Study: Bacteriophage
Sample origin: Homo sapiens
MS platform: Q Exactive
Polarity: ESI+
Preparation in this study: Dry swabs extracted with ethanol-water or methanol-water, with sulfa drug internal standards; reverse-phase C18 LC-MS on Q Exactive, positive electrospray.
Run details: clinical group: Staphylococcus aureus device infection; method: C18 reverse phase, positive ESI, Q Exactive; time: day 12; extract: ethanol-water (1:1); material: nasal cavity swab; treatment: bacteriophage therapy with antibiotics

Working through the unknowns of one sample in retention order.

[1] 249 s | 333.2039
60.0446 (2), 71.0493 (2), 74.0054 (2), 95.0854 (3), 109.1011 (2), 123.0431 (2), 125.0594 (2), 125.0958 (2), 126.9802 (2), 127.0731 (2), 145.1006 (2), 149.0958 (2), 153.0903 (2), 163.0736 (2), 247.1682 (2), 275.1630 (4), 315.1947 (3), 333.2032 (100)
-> Tentative composition C18H30NaO4+. This scan alone may not settle the call. Confidence 0.76.
Annotated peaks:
- 71.0493 C4H7O+
- 95.0854 C7H11+
- 109.1011 C8H13+
- 123.0431 C7H7O2+
- 125.0594 C7H9O2+
- 125.0958 C8H13O+
- 127.0731 C5H12NaO2+
- 145.1006 C11H13+ loss of C7H17NaO4
- 149.0958 C10H13O+ loss of C8H17NaO3
- 153.0903 C9H13O2+ loss of C9H17NaO2
- 163.0736 C8H12NaO2+ loss of C10H18O2
- 333.2032 precursor

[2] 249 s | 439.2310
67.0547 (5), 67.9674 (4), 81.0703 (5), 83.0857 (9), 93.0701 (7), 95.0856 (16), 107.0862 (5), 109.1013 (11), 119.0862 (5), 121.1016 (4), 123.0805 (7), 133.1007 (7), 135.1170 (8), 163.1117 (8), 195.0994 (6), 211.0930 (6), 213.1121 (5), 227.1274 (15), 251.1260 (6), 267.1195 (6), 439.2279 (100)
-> Tentative composition C21H36NaO8+. This ion alone may not settle the call. Confidence 0.64.
Annotated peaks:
- 67.0547 C5H7+
- 81.0703 C6H9+
- 83.0857 C6H11+
- 93.0701 C7H9+
- 95.0856 C7H11+
- 107.0862 C8H11+
- 109.1013 C8H13+
- 119.0862 C9H11+
- 121.1016 C9H13+
- 123.0805 C8H11O+
- 133.1007 C10H13+
- 135.1170 C10H15+
- 163.1117 C11H15O+
- 195.0994 C9H16NaO3+
- 213.1121 C11H17O4+
- 227.1274 C12H19O4+
- 251.1260 C12H20NaO4+ loss of C9H16O4
- 267.1195 C12H20NaO5+ loss of C9H16O3
- 439.2279 precursor

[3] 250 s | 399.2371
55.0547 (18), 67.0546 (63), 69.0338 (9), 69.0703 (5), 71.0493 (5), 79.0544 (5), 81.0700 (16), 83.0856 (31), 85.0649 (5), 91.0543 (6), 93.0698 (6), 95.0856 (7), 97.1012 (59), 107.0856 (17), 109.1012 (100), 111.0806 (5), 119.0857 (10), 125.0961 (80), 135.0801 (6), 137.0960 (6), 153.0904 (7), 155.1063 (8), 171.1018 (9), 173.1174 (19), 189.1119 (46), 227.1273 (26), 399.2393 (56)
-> Likely formula C21H34O7 ([M+H]+, ion C21H35O7+). Confidence 0.72.
Annotated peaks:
- 55.0547 C4H7+
- 67.0546 C5H7+
- 69.0338 C4H5O+
- 69.0703 C5H9+
- 71.0493 C4H7O+
- 79.0544 C6H7+
- 81.0700 C6H9+
- 83.0856 C6H11+
- 85.0649 C5H9O+
- 91.0543 C7H7+
- 93.0698 C7H9+
- 95.0856 C7H11+
- 97.1012 C7H13+
- 107.0856 C8H11+
- 109.1012 C8H13+
- 111.0806 C7H11O+
- 119.0857 C9H11+
- 125.0961 C8H13O+
- 135.0801 C9H11O+
- 137.0960 C9H13O+
- 153.0904 C9H13O2+
- 155.1063 C9H15O2+
- 171.1018 C9H15O3+
- 173.1174 C9H17O3+
- 189.1119 C9H17O4+
- 227.1273 C12H19O4+ loss of C9H16O3
- 399.2393 precursor

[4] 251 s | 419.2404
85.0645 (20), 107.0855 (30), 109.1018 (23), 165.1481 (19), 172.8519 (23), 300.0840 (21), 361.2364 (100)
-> By mass alone: 107.0855 C8H11+, 85.0645 C5H9O+.

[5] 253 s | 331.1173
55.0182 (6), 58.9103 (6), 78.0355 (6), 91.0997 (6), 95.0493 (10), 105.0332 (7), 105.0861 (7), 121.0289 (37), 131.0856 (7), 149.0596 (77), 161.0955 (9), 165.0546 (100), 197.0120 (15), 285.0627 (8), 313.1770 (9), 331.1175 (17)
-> Tentative composition C18H19O6+. Confidence 0.82.
Possible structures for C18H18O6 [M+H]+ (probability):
- O=C(OCCOCCOC(=O)c1ccc(O)cc1)c1ccccc1 (in silico) (0.09)
- O=C(OCCOCCOC(=O)c1ccccc1O)c1ccccc1 (in silico) (0.08)
- other (0.83)
Annotated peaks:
- 55.0182 C3H3O+
- 95.0493 C6H7O+
- 105.0332 C7H5O+
- 121.0289 C7H5O2+
- 131.0856 C10H11+
- 149.0596 C9H9O2+ loss of C9H10O4
- 161.0955 C11H13O+ loss of C7H6O5
- 165.0546 C9H9O3+ loss of C9H10O3
- 331.1175 precursor

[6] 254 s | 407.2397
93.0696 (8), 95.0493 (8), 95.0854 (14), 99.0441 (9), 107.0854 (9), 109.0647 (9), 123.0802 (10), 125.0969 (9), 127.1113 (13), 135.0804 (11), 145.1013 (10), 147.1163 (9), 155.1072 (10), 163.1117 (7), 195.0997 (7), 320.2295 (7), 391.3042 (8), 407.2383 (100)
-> Tentative composition C21H36NaO6+. This scan alone may not settle the call. Confidence 0.79.
Annotated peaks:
- 93.0696 C7H9+
- 95.0493 C6H7O+
- 95.0854 C7H11+
- 99.0441 C5H7O2+
- 107.0854 C8H11+
- 109.0647 C7H9O+
- 123.0802 C8H11O+
- 125.0969 C8H13O+
- 127.1113 C8H15O+
- 135.0804 C9H11O+
- 145.1013 C11H13+
- 147.1163 C11H15+
- 155.1072 C9H15O2+
- 163.1117 C11H15O+
- 195.0997 C9H16NaO3+
- 407.2383 precursor

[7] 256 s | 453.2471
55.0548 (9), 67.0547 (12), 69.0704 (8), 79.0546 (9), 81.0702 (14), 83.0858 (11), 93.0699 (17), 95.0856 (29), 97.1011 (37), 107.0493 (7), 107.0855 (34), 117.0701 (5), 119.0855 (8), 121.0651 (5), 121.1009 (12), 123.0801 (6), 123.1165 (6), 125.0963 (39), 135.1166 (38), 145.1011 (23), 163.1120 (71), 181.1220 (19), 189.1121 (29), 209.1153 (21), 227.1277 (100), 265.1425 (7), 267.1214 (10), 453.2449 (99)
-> Possibly a dimer of the ion at 227.1277. Ranked ion formulas (unconfirmed): C24H37O8+, score 0.38. By mass alone: 163.1120 C11H15O+, 145.1011 C11H13+, 135.1166 C10H15+, 125.0963 C8H13O+, 123.1165 C9H15+, 123.0801 C8H11O+, 121.1009 C9H13+, 119.0855 C9H11+, 117.0701 C9H9+, 107.0855 C8H11+, 107.0493 C7H7O+, 97.1011 C7H13+, 95.0856 C7H11+, 93.0699 C7H9+, 83.0858 C6H11+, 81.0702 C6H9+, 79.0546 C6H7+, 67.0547 C5H7+.

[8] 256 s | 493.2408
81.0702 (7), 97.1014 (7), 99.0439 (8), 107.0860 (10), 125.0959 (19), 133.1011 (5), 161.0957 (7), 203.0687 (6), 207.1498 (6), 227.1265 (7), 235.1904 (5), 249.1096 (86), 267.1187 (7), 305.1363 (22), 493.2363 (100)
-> By mass alone: 161.0957 C11H13O+, 133.1011 C10H13+, 125.0959 C8H13O+, 99.0439 C5H7O2+, 97.1014 C7H13+, 81.0702 C6H9+.

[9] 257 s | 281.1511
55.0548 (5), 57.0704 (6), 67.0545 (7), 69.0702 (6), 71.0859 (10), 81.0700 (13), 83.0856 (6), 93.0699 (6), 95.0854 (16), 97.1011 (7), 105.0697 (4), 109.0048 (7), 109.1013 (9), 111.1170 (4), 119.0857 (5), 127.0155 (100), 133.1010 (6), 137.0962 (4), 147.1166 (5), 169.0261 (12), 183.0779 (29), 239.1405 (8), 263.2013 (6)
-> Tentative composition C17H22NaO2+. This ion alone may not settle the call. Confidence 0.83.
Annotated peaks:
- 55.0548 C4H7+
- 57.0704 C4H9+
- 67.0545 C5H7+
- 69.0702 C5H9+
- 71.0859 C5H11+
- 81.0700 C6H9+
- 83.0856 C6H11+ loss of C11H11NaO2
- 93.0699 C7H9+ loss of C10H13NaO2
- 95.0854 C7H11+ loss of C10H11NaO2
- 97.1011 C7H13+ loss of C10H9NaO2
- 105.0697 C8H9+ loss of C9H13NaO2
- 109.1013 C8H13+ loss of C9H9NaO2
- 111.1170 C8H15+ loss of C9H7NaO2
- 119.0857 C9H11+ loss of C8H11NaO2
- 127.0155 C7H4NaO+ loss of C10H18O
- 133.1010 C10H13+ loss of C7H9NaO2
- 137.0962 C9H13O+ loss of C8H9NaO
- 147.1166 C11H15+ loss of C6H7NaO2
- 169.0261 C9H6NaO2+ loss of C8H16
- 183.0779 C11H12NaO+ loss of C6H10O
- 239.1405 C15H20NaO+ loss of C2H2O

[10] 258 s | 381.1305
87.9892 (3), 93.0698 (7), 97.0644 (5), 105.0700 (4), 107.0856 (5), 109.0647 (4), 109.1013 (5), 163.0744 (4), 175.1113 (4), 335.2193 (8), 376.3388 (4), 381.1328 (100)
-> Likely formula C20H22O6 ([M+Na]+, ion C20H22NaO6+). This scan alone may not settle the call. Confidence 0.79.
Possible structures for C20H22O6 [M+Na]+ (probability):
- Triptonide, CC(C)C12OC1C1OC13C1(C)CCC4=C(COC4=O)C1CC1OC13C2=O (0.37)
- CC(C)C12OC1C1OC13C1(C)CCC4=C(C(=O)OC4)C1CC1OC13C2=O (0.03)
- other (0.60)
Annotated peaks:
- 93.0698 C7H9+
- 97.0644 C6H9O+
- 105.0700 C8H9+
- 107.0856 C8H11+
- 109.0647 C7H9O+
- 109.1013 C8H13+
- 163.0744 C10H11O2+
- 175.1113 C12H15O+
- 381.1328 precursor

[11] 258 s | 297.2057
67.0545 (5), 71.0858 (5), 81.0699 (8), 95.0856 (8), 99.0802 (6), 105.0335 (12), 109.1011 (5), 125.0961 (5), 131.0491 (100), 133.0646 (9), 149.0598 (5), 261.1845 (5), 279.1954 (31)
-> Tentative composition C17H29O4+. Confidence 0.81.
Annotated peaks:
- 67.0545 C5H7+
- 71.0858 C5H11+
- 81.0699 C6H9+
- 95.0856 C7H11+
- 99.0802 C6H11O+ loss of C11H18O3
- 105.0335 C7H5O+ loss of C10H24O3
- 109.1011 C8H13+ loss of C9H16O4
- 125.0961 C8H13O+ loss of C9H16O3
- 131.0491 C9H7O+ loss of C8H22O3
- 133.0646 C9H9O+ loss of C8H20O3
- 149.0598 C9H9O2+ loss of C8H20O2
- 261.1845 C17H25O2+ loss of 2 H2O
- 279.1954 C17H27O3+ loss of H2O

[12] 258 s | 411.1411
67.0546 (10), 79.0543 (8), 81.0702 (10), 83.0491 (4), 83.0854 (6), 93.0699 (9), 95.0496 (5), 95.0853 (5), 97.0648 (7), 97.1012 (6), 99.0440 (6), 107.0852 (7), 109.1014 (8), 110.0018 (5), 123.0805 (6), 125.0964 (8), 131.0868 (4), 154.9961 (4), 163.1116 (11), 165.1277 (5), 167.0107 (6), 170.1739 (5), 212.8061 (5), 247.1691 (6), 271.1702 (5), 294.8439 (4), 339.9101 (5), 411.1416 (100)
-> Tentative composition C21H24NaO7+. Confidence 0.59.
Annotated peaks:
- 67.0546 C5H7+
- 79.0543 C6H7+
- 81.0702 C6H9+
- 83.0491 C5H7O+
- 83.0854 C6H11+
- 93.0699 C7H9+
- 95.0496 C6H7O+
- 95.0853 C7H11+
- 97.0648 C6H9O+
- 97.1012 C7H13+
- 99.0440 C5H7O2+
- 107.0852 C8H11+
- 109.1014 C8H13+
- 123.0805 C8H11O+
- 125.0964 C8H13O+
- 163.1116 C11H15O+
- 165.1277 C11H17O+
- 271.1702 C18H23O2+ loss of C3HNaO5
- 411.1416 precursor

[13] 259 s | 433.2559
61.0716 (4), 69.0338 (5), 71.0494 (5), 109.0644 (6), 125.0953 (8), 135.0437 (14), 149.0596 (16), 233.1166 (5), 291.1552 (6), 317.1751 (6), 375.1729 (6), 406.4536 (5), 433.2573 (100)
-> Tentative composition C23H38NaO6+. This scan alone may not settle the call. Confidence 0.77.
Annotated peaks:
- 69.0338 C4H5O+
- 71.0494 C4H7O+
- 109.0644 C7H9O+
- 125.0953 C8H13O+
- 135.0437 C8H7O2+
- 149.0596 C9H9O2+
- 233.1166 C14H17O3+
- 433.2573 precursor

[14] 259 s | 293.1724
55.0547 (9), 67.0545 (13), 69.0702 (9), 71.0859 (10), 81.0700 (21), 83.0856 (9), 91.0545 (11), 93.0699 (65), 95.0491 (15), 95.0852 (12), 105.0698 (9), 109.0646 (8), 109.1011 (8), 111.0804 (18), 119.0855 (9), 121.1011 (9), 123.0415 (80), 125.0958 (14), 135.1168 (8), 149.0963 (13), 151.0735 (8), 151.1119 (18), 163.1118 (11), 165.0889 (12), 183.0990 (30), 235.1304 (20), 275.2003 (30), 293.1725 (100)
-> Tentative composition C15H26NaO4+. This spectrum alone may not be enough to confirm it. Confidence 0.53.
Annotated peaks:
- 55.0547 C4H7+
- 67.0545 C5H7+
- 69.0702 C5H9+
- 71.0859 C5H11+
- 81.0700 C6H9+
- 83.0856 C6H11+
- 91.0545 C7H7+
- 93.0699 C7H9+
- 95.0491 C6H7O+ loss of C9H19NaO3
- 95.0852 C7H11+ loss of C8H15NaO4
- 105.0698 C8H9+ loss of C7H17NaO4
- 109.0646 C7H9O+ loss of C8H17NaO3
- 109.1011 C8H13+ loss of C7H13NaO4
- 111.0804 C7H11O+ loss of C8H15NaO3
- 119.0855 C9H11+ loss of C6H15NaO4
- 121.1011 C9H13+ loss of C6H13NaO4
- 123.0415 C5H8NaO2+ loss of C10H18O2
- 125.0958 C8H13O+ loss of C7H13NaO3
- 135.1168 C10H15+ loss of C5H11NaO4
- 149.0963 C10H13O+ loss of C5H13NaO3
- 151.0735 C7H12NaO2+ loss of C8H14O2
- 151.1119 C10H15O+ loss of C5H11NaO3
- 163.1118 C11H15O+ loss of C4H11NaO3
- 165.0889 C8H14NaO2+ loss of C7H12O2
- 183.0990 C8H16NaO3+ loss of C7H10O
- 235.1304 C12H20NaO3+ loss of C3H6O
- 293.1725 precursor

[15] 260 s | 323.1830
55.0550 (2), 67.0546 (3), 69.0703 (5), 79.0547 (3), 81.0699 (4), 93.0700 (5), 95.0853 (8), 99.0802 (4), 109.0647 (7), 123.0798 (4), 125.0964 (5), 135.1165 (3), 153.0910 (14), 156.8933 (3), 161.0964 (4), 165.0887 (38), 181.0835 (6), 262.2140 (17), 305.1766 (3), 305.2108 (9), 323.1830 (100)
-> By mass alone: 153.0910 C9H13O2+, 135.1165 C10H15+, 125.0964 C8H13O+, 109.0647 C7H9O+, 99.0802 C6H11O+, 95.0853 C7H11+, 93.0700 C7H9+, 81.0699 C6H9+, 69.0703 C5H9+, 67.0546 C5H7+.

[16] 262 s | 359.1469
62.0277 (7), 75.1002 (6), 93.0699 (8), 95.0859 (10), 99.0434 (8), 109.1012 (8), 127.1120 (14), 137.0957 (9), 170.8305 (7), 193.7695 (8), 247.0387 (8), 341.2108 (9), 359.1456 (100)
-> Tentative composition C18H24NaO6+. This scan alone may not settle the call. Confidence 0.74.
Annotated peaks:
- 93.0699 C7H9+
- 95.0859 C7H11+
- 99.0434 C5H7O2+
- 109.1012 C8H13+
- 127.1120 C8H15O+
- 137.0957 C9H13O+
- 359.1456 precursor

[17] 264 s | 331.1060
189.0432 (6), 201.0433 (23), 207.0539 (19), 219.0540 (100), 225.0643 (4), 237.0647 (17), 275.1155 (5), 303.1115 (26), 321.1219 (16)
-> Likely metal adduct ion. Confidence 0.88.

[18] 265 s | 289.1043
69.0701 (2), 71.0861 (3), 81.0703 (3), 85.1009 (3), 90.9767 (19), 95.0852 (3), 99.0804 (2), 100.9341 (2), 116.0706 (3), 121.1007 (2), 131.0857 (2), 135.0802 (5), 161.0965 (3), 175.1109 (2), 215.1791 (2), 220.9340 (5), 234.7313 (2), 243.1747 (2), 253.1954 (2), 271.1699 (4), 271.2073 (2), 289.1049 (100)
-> Tentative composition C14H18NaO5+. This scan alone may not settle the call.

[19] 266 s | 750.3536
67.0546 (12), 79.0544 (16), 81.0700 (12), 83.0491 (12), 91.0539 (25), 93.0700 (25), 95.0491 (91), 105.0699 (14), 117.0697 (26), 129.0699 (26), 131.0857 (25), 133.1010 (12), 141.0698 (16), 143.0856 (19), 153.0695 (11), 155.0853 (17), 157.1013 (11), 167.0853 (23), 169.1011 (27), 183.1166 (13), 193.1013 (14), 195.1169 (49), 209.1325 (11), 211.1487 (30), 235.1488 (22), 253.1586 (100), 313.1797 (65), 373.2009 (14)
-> Likely formula C34H52O17 ([M+NH4]+, ion C34H56NO17+). Confidence 0.74.
Annotated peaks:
- 67.0546 C5H7+
- 79.0544 C6H7+
- 81.0700 C6H9+
- 83.0491 C5H7O+
- 91.0539 C7H7+
- 93.0700 C7H9+
- 95.0491 C6H7O+
- 105.0699 C8H9+
- 117.0697 C9H9+
- 129.0699 C10H9+
- 131.0857 C10H11+
- 133.1010 C10H13+
- 141.0698 C11H9+
- 143.0856 C11H11+
- 153.0695 C12H9+
- 155.0853 C12H11+
- 157.1013 C12H13+
- 167.0853 C13H11+
- 169.1011 C13H13+
- 183.1166 C14H15+
- 193.1013 C15H13+
- 195.1169 C15H15+
- 209.1325 C16H17+
- 211.1487 C16H19+
- 235.1488 C18H19+
- 253.1586 C18H21O+
- 313.1797 C20H25O3+
- 373.2009 C22H29O5+
